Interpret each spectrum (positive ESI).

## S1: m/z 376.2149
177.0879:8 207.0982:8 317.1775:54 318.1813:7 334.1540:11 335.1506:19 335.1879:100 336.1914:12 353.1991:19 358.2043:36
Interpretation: Neutral losses: H2O to 358.2043. RT 392 s.

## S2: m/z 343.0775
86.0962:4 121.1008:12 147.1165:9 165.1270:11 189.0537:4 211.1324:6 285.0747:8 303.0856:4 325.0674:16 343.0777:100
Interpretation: Neutral losses: H2O to 325.0674. Low-mass fragments fit 121.1008 C9H13+, 86.0962 C5H12N+. RT 247 s.

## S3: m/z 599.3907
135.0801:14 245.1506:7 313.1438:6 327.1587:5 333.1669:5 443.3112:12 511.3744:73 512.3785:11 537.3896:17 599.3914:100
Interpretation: Ion formula probably C34H56NaO7+. RT 383 s.
Peaks: 135.0801 C9H11O+; 245.1506 C14H22NaO2+; 313.1438 C19H21O4+; 327.1587 C20H23O4+; 333.1669 C17H26NaO5+; 443.3112 C26H44NaO4+; 511.3744 C31H52NaO4+ (C3H4O3 lost); 537.3896 C33H54NaO4+ (CH2O3 lost); 599.3914 C34H56NaO7+ (precursor)

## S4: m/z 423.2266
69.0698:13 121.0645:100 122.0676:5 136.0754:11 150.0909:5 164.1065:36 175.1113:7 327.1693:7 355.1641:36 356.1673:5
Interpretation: [M+H]+ of C25H30N2O4; probably Alternarizine B, COc1ccc(CC2C(=O)NC(Cc3ccc(OCC=C(C)C)cc3)C(=O)N2C)cc1 or a near isomer. Likely class: Carboxylic acids and derivatives. RT 325 s.
Structure candidates for C25H30N2O4 [M+H]+, most likely first: Alternarizine B, COc1ccc(CC2C(=O)NC(Cc3ccc(OCC=C(C)C)cc3)C(=O)N2C)cc1 74%; something else 26%
Peaks: 69.0698 C5H9+; 121.0645 C8H9O+; 136.0754 C8H10NO+; 150.0909 C9H12NO+; 164.1065 C10H14NO+; 175.1113 C12H15O+; 327.1693 C19H23N2O3+ (C6H8O lost); 355.1641 C20H23N2O4+ (C5H8 lost)

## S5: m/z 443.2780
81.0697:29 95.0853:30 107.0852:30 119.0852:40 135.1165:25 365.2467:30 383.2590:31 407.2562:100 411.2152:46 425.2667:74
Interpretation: Neutral losses: H2O to 425.2667, 2 H2O to 407.2562. Low-mass fragments fit 135.1165 C10H15+, 119.0852 C9H11+, 107.0852 C8H11+, 95.0853 C7H11+, 81.0697 C6H9+. RT 324 s.

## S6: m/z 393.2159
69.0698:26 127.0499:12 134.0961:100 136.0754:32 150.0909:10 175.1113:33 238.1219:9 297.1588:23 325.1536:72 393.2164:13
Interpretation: [M+H]+ of C24H28N2O3; probably Alternarizine A, CC(C)=CCOc1ccc(CC2NC(=O)C(Cc3ccccc3)N(C)C2=O)cc1 or a near isomer. Likely class: Carboxylic acids and derivatives. RT 328 s.
Structure candidates for C24H28N2O3 [M+H]+, most likely first: Alternarizine A, CC(C)=CCOc1ccc(CC2NC(=O)C(Cc3ccccc3)N(C)C2=O)cc1 72%; something else 28%
Peaks: 69.0698 C5H9+; 127.0499 C5H7N2O2+; 134.0961 C9H12N+; 136.0754 C8H10NO+; 150.0909 C9H12NO+; 175.1113 C12H15O+; 238.1219 C16H16NO+; 297.1588 C18H21N2O2+ (C6H8O lost); 325.1536 C19H21N2O3+ (C5H8 lost); 393.2164 C24H29N2O3+ (precursor)

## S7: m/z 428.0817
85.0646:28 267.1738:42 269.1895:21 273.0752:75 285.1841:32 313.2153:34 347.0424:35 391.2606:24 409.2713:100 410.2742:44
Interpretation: Low-mass fragments fit 85.0646 C5H9O+. RT 326 s.

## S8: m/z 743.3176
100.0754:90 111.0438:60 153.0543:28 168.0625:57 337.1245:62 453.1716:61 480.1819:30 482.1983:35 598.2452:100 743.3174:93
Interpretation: Low-mass fragments fit 153.0543 C8H9O3+, 111.0438 C6H7O2+, 100.0754 C5H10NO+. RT 294 s.

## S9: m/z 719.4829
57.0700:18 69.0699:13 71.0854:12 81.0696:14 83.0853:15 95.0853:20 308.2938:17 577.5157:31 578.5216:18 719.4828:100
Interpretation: Low-mass fragments fit 95.0853 C7H11+, 83.0853 C6H11+, 81.0696 C6H9+, 71.0854 C5H11+, 69.0699 C5H9+, 57.0700 C4H9+. RT 468 s.

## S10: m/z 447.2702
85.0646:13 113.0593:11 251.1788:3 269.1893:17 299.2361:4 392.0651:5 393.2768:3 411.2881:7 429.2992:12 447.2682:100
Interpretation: Low-mass fragments fit 113.0593 C6H9O2+, 85.0646 C5H9O+. RT 380 s.

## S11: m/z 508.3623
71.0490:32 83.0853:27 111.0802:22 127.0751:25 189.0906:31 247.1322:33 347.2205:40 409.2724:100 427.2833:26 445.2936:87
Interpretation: Likely formula C29H46O6 ([M+NH4]+, ion C29H50NO6+). RT 286 s.
Peaks: 71.0490 C4H7O+; 83.0853 C6H11+; 111.0802 C7H11O+; 127.0751 C7H11O2+; 189.0906 C12H13O2+; 247.1322 C15H19O3+; 347.2205 C21H31O4+; 409.2724 C27H37O3+ (C2H13NO3 lost); 427.2833 C27H39O4+ (C2H11NO2 lost); 445.2936 C27H41O5+ (C2H9NO lost)

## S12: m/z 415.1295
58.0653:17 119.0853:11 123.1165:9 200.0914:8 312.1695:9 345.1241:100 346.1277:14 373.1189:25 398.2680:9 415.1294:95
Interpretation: [M+H]+ of C23H23ClO5; a weak lead is CCC(C)C=C(C)C=CC1=CC2=C(Cl)C3=C(C(C)=O)C(=O)OC3(C)C(=O)C2=CO1 or something close to it. RT 451 s.
Structure candidates for C23H23ClO5 [M+H]+, most likely first: CCC(C)C=C(C)C=CC1=CC2=C(Cl)C3=C(C(C)=O)C(=O)OC3(C)C(=O)C2=CO1 20%; Rubrorotiorin, CCC(C)C=C(C)C=CC1=CC2=C(Cl)C(=O)C3(C)OC(=O)C(C(C)=O)=C3C2=CO1 19%; something else 61%
Peaks: 119.0853 C9H11+; 123.1165 C9H15+; 345.1241 C20H22ClO3+ (C3H2O2 lost); 373.1189 C21H22ClO4+ (C2H2O lost); 415.1294 C23H24ClO5+ (precursor)

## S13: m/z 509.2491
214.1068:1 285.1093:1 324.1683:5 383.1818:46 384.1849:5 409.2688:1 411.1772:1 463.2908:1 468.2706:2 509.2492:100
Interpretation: Likely formula C28H38O7 ([M+Na]+, ion C28H38NaO7+). RT 359 s.
Peaks: 324.1683 C19H25NaO3+•; 383.1818 C21H28NaO5+; 509.2492 C28H38NaO7+ (precursor)

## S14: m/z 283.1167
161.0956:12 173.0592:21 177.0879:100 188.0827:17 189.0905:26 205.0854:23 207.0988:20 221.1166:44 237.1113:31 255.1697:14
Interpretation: Likely formula C14H18O6 ([M+H]+, ion C14H19O6+). RT 253 s.
Peaks: 161.0956 C11H13O+; 173.0592 C11H9O2+; 188.0827 C12H12O2+•; 189.0905 C12H13O2+ (C2H6O4 lost); 205.0854 C12H13O3+ (C2H6O3 lost); 221.1166 C13H17O3+ (CH2O3 lost); 237.1113 C13H17O4+ (CH2O2 lost)

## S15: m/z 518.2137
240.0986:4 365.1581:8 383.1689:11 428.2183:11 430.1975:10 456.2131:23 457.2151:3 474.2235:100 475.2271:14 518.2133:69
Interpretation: Likely formula C28H33NO7 ([M+Na]+, ion C28H33NNaO7+). Likely class: Cytochalasans. RT 327 s.
Structure candidates for C28H33NO7 [M+Na]+, most likely first: Cytochalasine, CC1CC=CC2C3OC3(C)C(C)C3C(Cc4ccccc4)NC(=O)C23OC(=O)OC=CC(C)(O)C1=O 30%; CC1=C2C(Cc3ccccc3)NC(=O)C23OC(=O)OC=CC(C)(O)C(=O)C(C)CC=CC3C(O)C1C 24%; something else 46%
Peaks: 240.0986 C13H15NNaO2+; 365.1581 C19H25O7+; 383.1689 C20H26NNaO5+•; 428.2183 C26H31NNaO3+ (C2H2O4 lost); 430.1975 C25H29NNaO4+ (C3H4O3 lost); 456.2131 C27H31NNaO4+ (CH2O3 lost); 474.2235 C27H33NNaO5+ (CO2 lost); 518.2133 C28H33NNaO7+ (precursor)

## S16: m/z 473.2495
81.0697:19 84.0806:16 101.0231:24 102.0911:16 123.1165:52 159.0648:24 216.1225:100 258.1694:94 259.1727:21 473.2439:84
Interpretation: Low-mass fragments fit 159.0648 C7H11O4+, 123.1165 C9H15+, 102.0911 C5H12NO+, 101.0231 C4H5O3+, 84.0806 C5H10N+, 81.0697 C6H9+. RT 271 s.

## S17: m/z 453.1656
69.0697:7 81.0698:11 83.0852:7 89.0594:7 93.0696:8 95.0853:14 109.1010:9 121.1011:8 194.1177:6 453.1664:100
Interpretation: Low-mass fragments fit 121.1011 C9H13+, 109.1010 C8H13+, 95.0853 C7H11+, 93.0696 C7H9+, 89.0594 C4H9O2+, 83.0852 C6H11+, 81.0698 C6H9+, 69.0697 C5H9+. RT 360 s.

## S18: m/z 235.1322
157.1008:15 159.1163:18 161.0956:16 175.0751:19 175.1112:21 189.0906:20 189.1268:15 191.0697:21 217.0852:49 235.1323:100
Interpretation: Ion formula C14H19O3+; adduct and structure open. Likely class: Pyrans. RT 368 s.
Structure candidates for C14H18O3 [M+H]+, most likely first: Phomenin B, CC=C(C)C=C(C)c1cc(OC)c(C)c(=O)o1 5%; CC=C(C)C=C(C)c1oc(=O)cc(OC)c1C 5%; something else 90%
Peaks: 157.1008 C12H13+ (C2H6O3 lost); 159.1163 C12H15+ (C2H4O3 lost); 161.0956 C11H13O+ (C3H6O2 lost); 175.0751 C11H11O2+ (C3H8O lost); 175.1112 C12H15O+ (C2H4O2 lost); 189.0906 C12H13O2+ (C2H6O lost); 189.1268 C13H17O+ (CH2O2 lost); 191.0697 C11H11O3+ (C3H8 lost); 235.1323 C14H19O3+ (precursor)

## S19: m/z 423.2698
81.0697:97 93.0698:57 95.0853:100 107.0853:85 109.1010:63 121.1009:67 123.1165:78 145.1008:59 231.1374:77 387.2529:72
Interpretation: Ion formula probably C22H40NaO6+. This ion alone may not settle the call. RT 310 s.
Peaks: 81.0697 C6H9+; 93.0698 C7H9+; 95.0853 C7H11+; 107.0853 C8H11+; 109.1010 C8H13+; 121.1009 C9H13+; 123.1165 C9H15+; 145.1008 C11H13+; 231.1374 C15H19O2+

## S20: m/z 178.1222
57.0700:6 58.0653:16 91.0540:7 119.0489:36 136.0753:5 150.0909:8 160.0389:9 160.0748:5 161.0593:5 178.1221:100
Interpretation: Likely formula C11H15NO ([M+H]+, ion C11H16NO+). RT 393 s.
Peaks: 57.0700 C4H9+; 58.0653 C3H8N+; 91.0540 C7H7+ (C4H9NO lost); 119.0489 C8H7O+ (C3H9N lost); 136.0753 C8H10NO+ (C3H6 lost); 150.0909 C9H12NO+ (C2H4 lost); 178.1221 C11H16NO+ (precursor)

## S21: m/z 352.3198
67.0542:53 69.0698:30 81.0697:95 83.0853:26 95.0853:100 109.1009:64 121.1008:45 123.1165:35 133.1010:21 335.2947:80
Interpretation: A weak lead: FA 22:3, C22H38O2, [M+NH4]+. RT 464 s.
Peaks: 67.0542 C5H7+; 69.0698 C5H9+; 81.0697 C6H9+; 83.0853 C6H11+; 95.0853 C7H11+; 109.1009 C8H13+; 121.1008 C9H13+; 123.1165 C9H15+; 133.1010 C10H13+; 335.2947 C22H39O2+ (NH3 lost)

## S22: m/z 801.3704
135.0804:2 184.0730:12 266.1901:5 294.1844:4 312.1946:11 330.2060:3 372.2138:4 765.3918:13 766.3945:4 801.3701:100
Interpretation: Low-mass fragments fit 135.0804 C9H11O+. RT 466 s.

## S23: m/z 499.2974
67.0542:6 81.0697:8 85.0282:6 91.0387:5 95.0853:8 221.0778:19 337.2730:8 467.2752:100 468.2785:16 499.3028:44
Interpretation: Low-mass fragments fit 95.0853 C7H11+, 91.0387 C3H7O3+, 85.0282 C4H5O2+, 81.0697 C6H9+, 67.0542 C5H7+. RT 362 s.

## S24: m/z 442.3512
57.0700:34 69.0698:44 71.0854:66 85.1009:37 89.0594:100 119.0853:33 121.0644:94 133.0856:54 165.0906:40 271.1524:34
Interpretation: Candidate ion formulas, none certain: C25H48NO5+, score 0.86. Under C25H48NO5+: peaks explained: 271.1524 C14H23O5+, 165.0906 C10H13O2+, 121.0644 C8H9O+, 119.0853 C9H11+, 85.1009 C6H13+, 71.0854 C5H11+, 69.0698 C5H9+, 57.0700 C4H9+. RT 430 s.

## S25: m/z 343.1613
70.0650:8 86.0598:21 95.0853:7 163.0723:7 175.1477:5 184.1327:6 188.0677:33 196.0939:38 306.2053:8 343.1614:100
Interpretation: Ion formula probably C17H24N2NaO4+. This scan alone may not settle the call. RT 252 s.
Peaks: 70.0650 C4H8N+; 86.0598 C4H8NO+; 95.0853 C7H11+; 163.0723 C8H12NaO2+; 175.1477 C13H19+; 184.1327 C10H18NO2+; 188.0677 C9H11NNaO2+; 196.0939 C8H15NNaO3+; 343.1614 C17H24N2NaO4+ (precursor)

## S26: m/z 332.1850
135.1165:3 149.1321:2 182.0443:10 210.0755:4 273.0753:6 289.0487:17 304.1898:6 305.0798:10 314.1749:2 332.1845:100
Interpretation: Ion formula C19H26NO4+; adduct and structure open. RT 325 s.

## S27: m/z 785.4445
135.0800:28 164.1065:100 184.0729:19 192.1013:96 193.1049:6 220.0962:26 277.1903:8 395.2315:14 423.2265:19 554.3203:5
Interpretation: Low-mass fragments fit 164.1065 C10H14NO+, 135.0800 C9H11O+. RT 383 s.

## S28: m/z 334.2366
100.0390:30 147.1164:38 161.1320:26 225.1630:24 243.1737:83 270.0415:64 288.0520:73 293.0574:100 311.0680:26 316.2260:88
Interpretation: Ion formula C20H32NO3+; adduct and structure open. RT 357 s.
Peaks: 100.0390 C4H6NO2+; 147.1164 C11H15+; 161.1320 C12H17+; 225.1630 C17H21+; 243.1737 C17H23O+ (C3H9NO2 lost); 316.2260 C20H30NO2+ (H2O lost)

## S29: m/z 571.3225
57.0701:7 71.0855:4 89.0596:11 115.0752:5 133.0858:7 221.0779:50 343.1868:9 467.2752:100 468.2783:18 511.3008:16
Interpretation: Neutral losses: C2H4O2 to 511.3008. Low-mass fragments fit 133.0858 C6H13O3+, 115.0752 C6H11O2+, 89.0596 C4H9O2+, 57.0701 C4H9+. RT 443 s.

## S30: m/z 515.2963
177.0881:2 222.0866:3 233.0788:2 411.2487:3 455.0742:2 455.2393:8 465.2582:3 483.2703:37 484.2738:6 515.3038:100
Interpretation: Neutral losses: CH4O to 483.2703. RT 308 s.

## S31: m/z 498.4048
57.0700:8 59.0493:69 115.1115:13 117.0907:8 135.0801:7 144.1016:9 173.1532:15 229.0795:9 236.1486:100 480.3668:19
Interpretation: Low-mass fragments fit 173.1532 C10H21O2+, 144.1016 C7H14NO2+, 135.0801 C9H11O+, 117.0907 C6H13O2+, 115.1115 C7H15O+, 59.0493 C3H7O+, 57.0700 C4H9+. RT 397 s.

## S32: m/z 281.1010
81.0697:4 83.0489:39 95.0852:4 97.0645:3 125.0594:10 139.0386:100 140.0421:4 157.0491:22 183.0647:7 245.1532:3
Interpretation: Likely formula C14H16O6 ([M+H]+, ion C14H17O6+). RT 267 s.
Peaks: 83.0489 C5H7O+; 125.0594 C7H9O2+; 139.0386 C7H7O3+; 157.0491 C7H9O4+; 183.0647 C9H11O4+ (C5H6O2 lost)

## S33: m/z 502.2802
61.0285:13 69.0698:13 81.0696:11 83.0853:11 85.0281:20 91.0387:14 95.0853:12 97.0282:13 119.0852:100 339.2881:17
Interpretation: Low-mass fragments fit 119.0852 C9H11+, 97.0282 C5H5O2+, 95.0853 C7H11+, 91.0387 C3H7O3+, 85.0281 C4H5O2+, 83.0853 C6H11+, 81.0696 C6H9+, 69.0698 C5H9+, 61.0285 C2H5O2+. Candidate ion formulas, none certain: C25H44NO7S+, score 0.30. RT 384 s.

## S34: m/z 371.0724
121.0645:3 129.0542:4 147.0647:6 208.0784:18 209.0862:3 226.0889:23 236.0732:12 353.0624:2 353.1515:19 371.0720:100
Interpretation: Ion formula probably C17H16NaO8+. This scan alone may not settle the call. RT 261 s.

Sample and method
Organism or sample type: Alternaria
Acquired on: Q Exactive
Study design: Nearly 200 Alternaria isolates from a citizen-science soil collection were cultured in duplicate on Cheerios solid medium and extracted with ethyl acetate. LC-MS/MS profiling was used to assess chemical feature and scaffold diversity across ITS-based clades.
Material: fungal culture extract
Extract: ethyl acetate
Time: 3 weeks
Method: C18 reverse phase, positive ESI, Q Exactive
Data set: Chemical and Genetic Fungal Diversity
Tags: LCMS, ALTERNARIA
